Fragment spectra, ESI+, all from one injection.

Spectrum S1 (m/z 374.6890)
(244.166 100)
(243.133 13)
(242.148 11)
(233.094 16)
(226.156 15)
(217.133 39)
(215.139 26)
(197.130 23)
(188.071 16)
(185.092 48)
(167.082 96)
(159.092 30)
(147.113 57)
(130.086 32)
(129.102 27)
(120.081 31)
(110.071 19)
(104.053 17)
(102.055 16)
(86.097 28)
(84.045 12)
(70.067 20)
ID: Fragments with one fitting formula: 159.092 C10H11N2+, 147.113 C6H15N2O2+, 110.071 C5H8N3+, 102.055 C4H8NO2+, 84.045 C4H6NO+. No formula scored well. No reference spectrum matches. tR 3.0 min.

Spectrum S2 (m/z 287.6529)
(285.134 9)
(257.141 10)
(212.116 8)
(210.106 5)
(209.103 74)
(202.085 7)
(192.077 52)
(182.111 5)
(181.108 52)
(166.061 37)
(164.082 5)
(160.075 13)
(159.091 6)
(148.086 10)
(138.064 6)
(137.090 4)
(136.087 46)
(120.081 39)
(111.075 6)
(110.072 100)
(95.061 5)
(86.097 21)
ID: No formula scored well. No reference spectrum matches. tR 3.1 min.

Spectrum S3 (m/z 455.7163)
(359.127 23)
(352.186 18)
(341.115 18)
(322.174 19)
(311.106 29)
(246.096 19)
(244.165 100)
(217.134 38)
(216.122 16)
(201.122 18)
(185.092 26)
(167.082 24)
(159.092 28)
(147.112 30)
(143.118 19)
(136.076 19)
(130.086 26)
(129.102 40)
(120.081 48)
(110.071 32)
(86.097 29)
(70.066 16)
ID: Fragments with one fitting formula: 167.082 C8H11N2O2+, 147.112 C6H15N2O2+, 143.118 C7H15N2O+, 136.076 C8H10NO+, 130.086 C6H12NO2+, 110.071 C5H8N3+. No formula scored well. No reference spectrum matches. tR 3.0 min.

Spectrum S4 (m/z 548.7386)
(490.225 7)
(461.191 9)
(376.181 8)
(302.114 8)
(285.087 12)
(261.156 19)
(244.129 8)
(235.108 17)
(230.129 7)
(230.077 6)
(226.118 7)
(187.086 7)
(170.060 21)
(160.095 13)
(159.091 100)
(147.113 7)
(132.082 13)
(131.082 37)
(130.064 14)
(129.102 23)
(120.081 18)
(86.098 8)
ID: Fragments with one fitting formula: 159.091 C10H11N2+, 147.113 C6H15N2O2+, 131.082 C5H11N2O2+. No formula scored well. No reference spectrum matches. tR 3.1 min.

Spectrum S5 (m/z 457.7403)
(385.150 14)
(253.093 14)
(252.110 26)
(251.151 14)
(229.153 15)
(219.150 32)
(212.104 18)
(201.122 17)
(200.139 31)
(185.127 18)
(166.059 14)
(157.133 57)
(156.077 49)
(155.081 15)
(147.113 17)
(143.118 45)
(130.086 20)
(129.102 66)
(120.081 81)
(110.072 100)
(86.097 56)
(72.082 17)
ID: Fragments with one fitting formula: 157.133 C8H17N2O+, 143.118 C7H15N2O+, 130.086 C6H12NO2+. No formula scored well. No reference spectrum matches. tR 3.3 min.

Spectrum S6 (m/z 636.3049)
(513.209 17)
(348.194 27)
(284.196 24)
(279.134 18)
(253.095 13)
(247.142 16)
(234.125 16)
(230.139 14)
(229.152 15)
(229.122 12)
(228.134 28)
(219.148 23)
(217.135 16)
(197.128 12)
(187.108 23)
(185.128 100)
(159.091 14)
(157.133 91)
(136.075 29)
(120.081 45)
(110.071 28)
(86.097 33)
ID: Fragments with one fitting formula: 159.091 C10H11N2+, 110.071 C5H8N3+. No formula scored well. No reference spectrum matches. tR 3.2 min.

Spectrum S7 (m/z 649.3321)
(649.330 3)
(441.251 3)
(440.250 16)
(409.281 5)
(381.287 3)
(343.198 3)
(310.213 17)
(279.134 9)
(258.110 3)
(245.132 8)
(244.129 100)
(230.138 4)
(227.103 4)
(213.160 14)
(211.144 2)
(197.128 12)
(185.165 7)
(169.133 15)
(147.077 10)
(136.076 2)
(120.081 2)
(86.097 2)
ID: Fragments with one fitting formula: 169.133 C9H17N2O+, 147.077 C5H11N2O3+. Formula candidates: C33H49N2O11+ (score 0.10, explains 97%). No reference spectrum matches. tR 3.1 min.

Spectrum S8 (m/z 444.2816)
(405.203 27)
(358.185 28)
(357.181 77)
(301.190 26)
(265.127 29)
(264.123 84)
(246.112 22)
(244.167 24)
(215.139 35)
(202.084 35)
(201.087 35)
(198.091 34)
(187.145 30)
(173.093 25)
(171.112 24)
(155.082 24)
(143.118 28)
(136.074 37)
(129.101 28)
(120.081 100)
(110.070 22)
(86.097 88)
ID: Ion C20H38N5O6+, likely [M+H]+ of C20H37N5O6; structure open. This scan alone may not settle the call. Estimated probability 0.83. tR 3.1 min.
Assigned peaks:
  136.074 C6H8N4+•
  143.118 C7H15N2O+
  155.082 C7H11N2O2+
  171.112 C8H15N2O2+
  173.093 C7H13N2O3+
  187.145 C9H19N2O2+
  198.091 C13H12NO+
  201.087 C8H13N2O4+
  215.139 C10H19N2O3+
  301.190 C18H25N2O2+

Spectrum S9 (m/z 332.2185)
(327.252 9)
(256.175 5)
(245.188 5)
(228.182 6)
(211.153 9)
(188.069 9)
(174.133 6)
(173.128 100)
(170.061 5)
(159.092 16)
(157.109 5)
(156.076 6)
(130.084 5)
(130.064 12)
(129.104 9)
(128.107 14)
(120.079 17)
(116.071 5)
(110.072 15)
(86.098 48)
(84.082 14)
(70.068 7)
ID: Best ion formula, uncertain: C15H30N3O5+. This scan alone may not settle the call. Estimated probability 0.89. tR 3.0 min.
Chance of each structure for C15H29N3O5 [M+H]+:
  Ser-Leu-Leu, CC(C)CC(NC(=O)C(CC(C)C)NC(=O)C(N)CO)C(=O)O 0.27
  Ser-Ile-Ile, CCC(C)C(NC(=O)C(NC(=O)C(N)CO)C(C)CC)C(=O)O 0.11
  Ser-Ile-Leu, CCC(C)C(NC(=O)C(N)CO)C(=O)NC(CC(C)C)C(=O)O 0.09
  Ser-Leu-Ile, CCC(C)C(NC(=O)C(CC(C)C)NC(=O)C(N)CO)C(=O)O 0.04
  Leu-Ser-Ile, CCC(C)C(NC(=O)C(CO)NC(=O)C(N)CC(C)C)C(=O)O 0.03
  not listed 0.46
Assigned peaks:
  84.082 C5H10N+
  110.072 C5H8N3+
  116.071 C5H10NO2+
  128.107 C7H14NO+
  130.064 C9H8N+
  156.076 C6H10N3O2+
  159.092 C10H11N2+
  173.128 C8H17N2O2+

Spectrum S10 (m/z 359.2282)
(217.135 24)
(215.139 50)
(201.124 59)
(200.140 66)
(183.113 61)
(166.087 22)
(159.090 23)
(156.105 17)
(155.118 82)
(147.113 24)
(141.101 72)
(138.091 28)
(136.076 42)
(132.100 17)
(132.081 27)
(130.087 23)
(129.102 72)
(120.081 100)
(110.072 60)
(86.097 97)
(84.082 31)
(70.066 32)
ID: Best ion formula, uncertain: C16H31N4O5+. Estimated probability 0.64. tR 3.1 min.
Assigned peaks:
  110.072 C5H8N3+
  130.087 C6H12NO2+
  132.081 C9H10N+
  136.076 C8H10NO+
  138.091 C8H12NO+
  147.113 C6H15N2O2+
  155.118 C8H15N2O+
  183.113 C9H15N2O2+
  200.140 C9H18N3O2+
  201.124 C9H17N2O3+
  215.139 C10H19N2O3+

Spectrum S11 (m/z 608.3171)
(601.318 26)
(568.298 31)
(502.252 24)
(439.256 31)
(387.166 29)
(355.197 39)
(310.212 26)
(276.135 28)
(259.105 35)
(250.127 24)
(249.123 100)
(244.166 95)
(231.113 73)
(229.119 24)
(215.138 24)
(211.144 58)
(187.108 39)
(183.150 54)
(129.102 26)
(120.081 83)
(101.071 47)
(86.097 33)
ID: Fragments with one fitting formula: 101.071 C4H9N2O+. Formula candidates: C30H46N3O10+ (score 0.09, explains 86%). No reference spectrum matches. tR 3.3 min.

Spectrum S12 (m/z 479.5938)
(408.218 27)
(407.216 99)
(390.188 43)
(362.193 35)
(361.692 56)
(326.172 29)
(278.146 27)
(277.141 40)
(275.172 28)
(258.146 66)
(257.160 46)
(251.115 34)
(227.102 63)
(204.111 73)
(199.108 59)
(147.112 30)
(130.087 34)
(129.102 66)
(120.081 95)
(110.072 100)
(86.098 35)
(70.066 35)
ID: No formula scored well. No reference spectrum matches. tR 3.2 min.

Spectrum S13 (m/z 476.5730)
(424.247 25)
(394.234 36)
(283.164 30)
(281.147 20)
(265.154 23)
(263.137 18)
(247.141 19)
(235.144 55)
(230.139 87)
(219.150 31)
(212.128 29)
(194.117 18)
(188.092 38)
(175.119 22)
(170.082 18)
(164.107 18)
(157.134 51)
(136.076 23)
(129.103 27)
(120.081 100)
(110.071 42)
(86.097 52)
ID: Fragments with one fitting formula: 164.107 C10H14NO+, 157.134 C8H17N2O+, 136.076 C8H10NO+, 110.071 C5H8N3+, 86.097 C5H12N+. No formula scored well. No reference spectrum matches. tR 3.0 min.

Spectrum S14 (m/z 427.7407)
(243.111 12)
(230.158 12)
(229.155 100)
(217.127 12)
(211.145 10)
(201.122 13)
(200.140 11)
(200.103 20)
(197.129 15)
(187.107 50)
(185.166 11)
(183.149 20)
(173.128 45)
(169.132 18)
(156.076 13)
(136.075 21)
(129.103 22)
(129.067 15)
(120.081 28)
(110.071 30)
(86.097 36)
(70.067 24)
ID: Fragments with one fitting formula: 156.076 C6H10N3O2+, 136.075 C8H10NO+, 110.071 C5H8N3+, 86.097 C5H12N+. No formula scored well. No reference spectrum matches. tR 3.2 min.

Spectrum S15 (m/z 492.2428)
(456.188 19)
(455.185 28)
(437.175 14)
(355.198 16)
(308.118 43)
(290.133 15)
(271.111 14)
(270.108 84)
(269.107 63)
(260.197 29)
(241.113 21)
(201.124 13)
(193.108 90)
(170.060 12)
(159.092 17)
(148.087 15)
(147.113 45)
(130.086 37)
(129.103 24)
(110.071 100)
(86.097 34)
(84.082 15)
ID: Fragments with one fitting formula: 159.092 C10H11N2+, 148.087 C8H10N3+, 147.113 C6H15N2O2+, 130.086 C6H12NO2+, 110.071 C5H8N3+. No formula scored well. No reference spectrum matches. tR 3.2 min.

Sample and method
Organism or sample type: Mus musculus
MS platform: impact
Study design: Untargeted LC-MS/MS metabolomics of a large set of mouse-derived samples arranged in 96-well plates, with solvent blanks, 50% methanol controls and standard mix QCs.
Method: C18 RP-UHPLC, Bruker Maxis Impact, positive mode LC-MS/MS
